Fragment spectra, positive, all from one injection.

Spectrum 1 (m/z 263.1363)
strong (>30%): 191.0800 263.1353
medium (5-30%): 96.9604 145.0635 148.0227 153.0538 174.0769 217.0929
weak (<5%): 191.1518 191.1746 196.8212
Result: Tentative composition C12H20N2NaO3+. RT = 6.7 min

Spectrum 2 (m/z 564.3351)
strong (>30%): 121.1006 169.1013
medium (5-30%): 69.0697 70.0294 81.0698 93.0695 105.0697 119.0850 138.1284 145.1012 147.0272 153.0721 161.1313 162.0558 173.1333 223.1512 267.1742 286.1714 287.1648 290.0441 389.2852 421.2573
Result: Small ions: 169.1013 C13H13+, 161.1313 C12H17+, 145.1012 C11H13+, 138.1284 C9H16N+, 121.1006 C9H13+, 119.0850 C9H11+, 105.0697 C8H9+, 93.0695 C7H9+, 81.0698 C6H9+, 70.0294 C3H4NO+, 69.0697 C5H9+. No formula scored well. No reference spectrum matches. RT = 6.8 min

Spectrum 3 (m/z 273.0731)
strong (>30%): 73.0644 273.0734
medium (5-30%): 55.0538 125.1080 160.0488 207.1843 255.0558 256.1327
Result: Small ions: 55.0538 C4H7+. No formula scored well. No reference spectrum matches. RT = 7.0 min

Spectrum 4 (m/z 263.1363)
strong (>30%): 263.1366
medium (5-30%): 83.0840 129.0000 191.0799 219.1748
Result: Likely formula C12H20N2O3 ([M+Na]+, ion C12H20N2NaO3+). RT = 7.2 min

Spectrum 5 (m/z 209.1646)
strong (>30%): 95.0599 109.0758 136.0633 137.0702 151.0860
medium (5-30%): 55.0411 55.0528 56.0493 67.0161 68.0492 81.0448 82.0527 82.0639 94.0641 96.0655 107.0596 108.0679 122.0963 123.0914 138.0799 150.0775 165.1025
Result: Likely formula C12H20N2O ([M+H]+, ion C12H21N2O+). Class: Diazines. Confidence 0.75. RT = 7.7 min.
Annotated peaks: 56.0493 C3H6N+ | 68.0492 C4H6N+ | 81.0448 C4H5N2+ | 82.0639 C5H8N+ | 94.0641 C6H8N+ | 95.0599 C5H7N2+ | 107.0596 C6H7N2+ | 108.0679 C6H8N2+• | 109.0758 C6H9N2+ | 122.0963 C8H12N+ (C4H9NO lost) | 123.0914 C7H11N2+ (C5H10O lost) | 137.0702 C7H9N2O+ (C5H12 lost) | 151.0860 C8H11N2O+ (C4H10 lost) | 165.1025 C9H13N2O+ (C3H8 lost)
Structure candidates for C12H20N2O [M+H]+, most likely first: 5-Isobutyl-2-isopropyl-3-methoxypyrazine, COc1nc(CC(C)C)cnc1C(C)C 0.13 | Deoxyaspergillic acid, CCC(C)c1cnc(CC(C)C)c(=O)[nH]1 0.08 | 5-sec-Butyl-2-isopropyl-3-methoxypyrazine, CCC(C)c1cnc(C(C)C)c(OC)n1 0.08 | 3,6-Di-sec-butyl-2(1H)-pyrazinone, CCC(C)c1cnc(C(C)CC)c(=O)[nH]1 0.07 | something else 0.64

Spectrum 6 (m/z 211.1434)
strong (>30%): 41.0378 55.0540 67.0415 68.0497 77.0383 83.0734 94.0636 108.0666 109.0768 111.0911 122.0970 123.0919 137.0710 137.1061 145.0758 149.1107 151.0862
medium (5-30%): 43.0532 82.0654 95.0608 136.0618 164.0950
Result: Likely formula C11H18N2O2 ([M+H]+, ion C11H19N2O2+). Confidence 0.80. RT = 7.8 min.
Annotated peaks: 41.0378 C3H5+ | 43.0532 C3H7+ | 55.0540 C4H7+ | 68.0497 C4H6N+ | 77.0383 C6H5+ | 82.0654 C5H8N+ | 95.0608 C5H7N2+ | 111.0911 C6H11N2+ | 122.0970 C8H12N+ (C3H7NO2 lost) | 123.0919 C7H11N2+ (C4H8O2 lost) | 136.0618 C7H8N2O+• | 137.0710 C7H9N2O+ (C4H10O lost) | 137.1061 C8H13N2+ (C3H6O2 lost) | 145.0758 C9H9N2+ (C2H10O2 lost) | 151.0862 C8H11N2O+ (C3H8O lost) | 164.0950 C9H12N2O+•

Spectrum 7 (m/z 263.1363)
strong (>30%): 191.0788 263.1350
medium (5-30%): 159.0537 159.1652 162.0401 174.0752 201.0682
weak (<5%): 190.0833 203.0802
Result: Tentative composition C12H20N2NaO3+. Confidence 0.59. RT = 7.9 min.
Annotated peaks: 162.0401 C6H7N2NaO2+• | 174.0752 C8H11N2NaO+• | 191.0788 C8H12N2NaO2+ (C4H8O lost) | 263.1350 C12H20N2NaO3+ precursor
Structure candidates for C12H20N2O3 [M+Na]+, most likely first: CCC(C)(O)c1cnc(CC(C)C)c(=O)n1O 0.10 | something else 0.90

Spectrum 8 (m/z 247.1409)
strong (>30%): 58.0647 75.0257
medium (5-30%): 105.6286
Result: Tentative composition C12H20N2NaO2+. Another ion of the same compound would help confirm this. Some main peaks are unassigned, so the spectrum may be mixed. RT = 8.1 min

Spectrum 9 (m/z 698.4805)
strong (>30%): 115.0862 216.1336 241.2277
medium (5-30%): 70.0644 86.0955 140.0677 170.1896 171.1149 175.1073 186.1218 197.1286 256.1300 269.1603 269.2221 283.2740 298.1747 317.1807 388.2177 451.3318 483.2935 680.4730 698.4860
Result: Small ions: 170.1896 C11H24N+, 115.0862 C5H11N2O+, 86.0955 C5H12N+, 70.0644 C4H8N+. No formula scored well. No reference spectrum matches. RT = 8.2 min

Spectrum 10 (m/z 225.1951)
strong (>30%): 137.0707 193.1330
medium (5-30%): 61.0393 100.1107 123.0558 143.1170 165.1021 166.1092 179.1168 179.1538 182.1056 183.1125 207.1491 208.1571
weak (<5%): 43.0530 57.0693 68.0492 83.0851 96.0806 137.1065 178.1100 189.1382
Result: Composition C13H25N2O+; not identified further. Some main peaks are unassigned, so the spectrum may be mixed. RT = 8.4 min

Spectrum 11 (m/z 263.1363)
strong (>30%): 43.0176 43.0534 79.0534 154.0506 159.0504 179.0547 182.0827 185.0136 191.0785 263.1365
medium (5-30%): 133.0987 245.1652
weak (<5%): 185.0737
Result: Likely formula C12H20N2O3 ([M+Na]+, ion C12H20N2NaO3+). Confidence 0.76. RT = 8.6 min.
Annotated peaks: 43.0176 C2H3O+ | 43.0534 C3H7+ | 79.0534 C6H7+ | 191.0785 C8H12N2NaO2+ (C4H8O lost) | 263.1365 C12H20N2NaO3+ precursor

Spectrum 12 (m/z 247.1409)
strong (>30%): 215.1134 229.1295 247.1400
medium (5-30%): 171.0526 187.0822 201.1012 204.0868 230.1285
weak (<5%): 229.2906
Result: Composition C12H20N2NaO2+; not identified further. Another ion of the same compound would help confirm this. RT = 9.0 min

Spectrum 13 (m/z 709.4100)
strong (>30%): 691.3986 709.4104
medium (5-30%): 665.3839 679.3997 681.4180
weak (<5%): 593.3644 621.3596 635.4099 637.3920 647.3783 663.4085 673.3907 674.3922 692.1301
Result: Precursor loses H2O to 691.3986, CH2O to 679.3997, 2 H2O to 673.3907. Candidate ion formulas, none certain: C33H61N2O14+ (87% of fragment height). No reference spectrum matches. RT = 9.2 min

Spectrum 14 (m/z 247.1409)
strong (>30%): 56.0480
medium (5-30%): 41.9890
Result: Tentative composition C12H20N2NaO2+. Another ion of the same compound would help confirm this. Some main peaks are unassigned, so the spectrum may be mixed. RT = 9.9 min

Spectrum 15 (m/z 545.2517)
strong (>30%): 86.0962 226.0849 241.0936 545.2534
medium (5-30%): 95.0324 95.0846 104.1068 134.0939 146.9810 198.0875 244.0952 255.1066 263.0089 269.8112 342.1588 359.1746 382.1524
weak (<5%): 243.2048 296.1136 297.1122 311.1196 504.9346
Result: Small ions: 104.1068 C5H14NO+, 95.0846 C7H11+, 86.0962 C5H12N+. No formula scored well. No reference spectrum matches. RT = 11.0 min

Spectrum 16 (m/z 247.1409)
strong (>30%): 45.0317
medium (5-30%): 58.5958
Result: Composition C12H20N2NaO2+; not identified further. Another ion of the same compound would help confirm this. Some main peaks are unassigned, so the spectrum may be mixed. RT = 11.2 min

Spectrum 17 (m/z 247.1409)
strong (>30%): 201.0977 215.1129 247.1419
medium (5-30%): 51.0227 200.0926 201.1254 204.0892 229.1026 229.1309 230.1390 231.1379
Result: Composition C12H20N2NaO2+; not identified further. Another ion of the same compound would help confirm this. RT = 11.3 min

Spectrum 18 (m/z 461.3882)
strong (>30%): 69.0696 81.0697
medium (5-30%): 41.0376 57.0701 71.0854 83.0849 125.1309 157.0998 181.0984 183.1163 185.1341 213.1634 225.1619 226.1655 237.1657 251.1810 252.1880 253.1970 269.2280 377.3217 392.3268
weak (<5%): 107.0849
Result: Small ions: 83.0849 C6H11+, 81.0697 C6H9+, 71.0854 C5H11+, 69.0696 C5H9+, 57.0701 C4H9+, 41.0376 C3H5+. No formula scored well. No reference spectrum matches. RT = 12.2 min

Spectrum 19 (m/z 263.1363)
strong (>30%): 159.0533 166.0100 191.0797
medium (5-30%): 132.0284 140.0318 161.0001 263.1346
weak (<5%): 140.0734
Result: Likely formula C12H20N2O3 ([M+Na]+, ion C12H20N2NaO3+). Confidence 0.74. RT = 12.6 min.
Annotated peaks: 132.0284 C5H5N2NaO+• | 140.0318 C4H7NNaO3+ | 159.0533 C7H8N2NaO+ | 191.0797 C8H12N2NaO2+ (C4H8O lost) | 263.1346 C12H20N2NaO3+ precursor

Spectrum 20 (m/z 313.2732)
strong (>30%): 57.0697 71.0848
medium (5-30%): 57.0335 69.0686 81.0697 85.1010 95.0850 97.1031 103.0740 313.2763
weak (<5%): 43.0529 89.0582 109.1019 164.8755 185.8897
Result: Likely the lipid MG 16:0 (C19H38O4, [M+H-H2O]+). Confidence 0.81. RT = 12.7 min.
Annotated peaks: 57.0335 C3H5O+ | 57.0697 C4H9+ | 71.0848 C5H11+ | 81.0697 C6H9+ | 85.1010 C6H13+ | 95.0850 C7H11+ | 109.1019 C8H13+ | 313.2763 C19H37O3+ precursor

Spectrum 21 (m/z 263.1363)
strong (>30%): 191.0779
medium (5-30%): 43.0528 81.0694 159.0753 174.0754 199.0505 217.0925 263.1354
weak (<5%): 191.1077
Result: Tentative composition C12H20N2NaO3+. Confidence 0.59. RT = 13.3 min.
Annotated peaks: 81.0694 C6H9+ | 159.0753 C6H11N2O3+ | 174.0754 C8H11N2NaO+• | 191.0779 C8H12N2NaO2+ (C4H8O lost) | 263.1354 C12H20N2NaO3+ precursor
Structure candidates for C12H20N2O3 [M+Na]+, most likely first: CCC(C)(O)c1cnc(CC(C)C)c(=O)n1O 0.10 | something else 0.90

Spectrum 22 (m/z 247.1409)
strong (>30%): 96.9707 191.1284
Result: Tentatively Aspergillic acid, CCC(C)c1cnc(CC(C)C)c(=O)n1O (C12H20N2O2, [M+Na]+). Class: Diazines. Another ion of the same compound would help confirm this. Confidence 0.61. RT = 13.8 min

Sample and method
Sample origin: Aspergillus section Flavi
MS platform: Agilent Quadrupole Time-of-Flight LC/MS
Preparation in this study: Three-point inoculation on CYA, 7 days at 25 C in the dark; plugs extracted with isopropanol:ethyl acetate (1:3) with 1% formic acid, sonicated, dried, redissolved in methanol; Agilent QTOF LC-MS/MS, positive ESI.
Time: 7 days
Medium: Czapek yeast agar (CYA)
Material: agar culture plugs
Extract: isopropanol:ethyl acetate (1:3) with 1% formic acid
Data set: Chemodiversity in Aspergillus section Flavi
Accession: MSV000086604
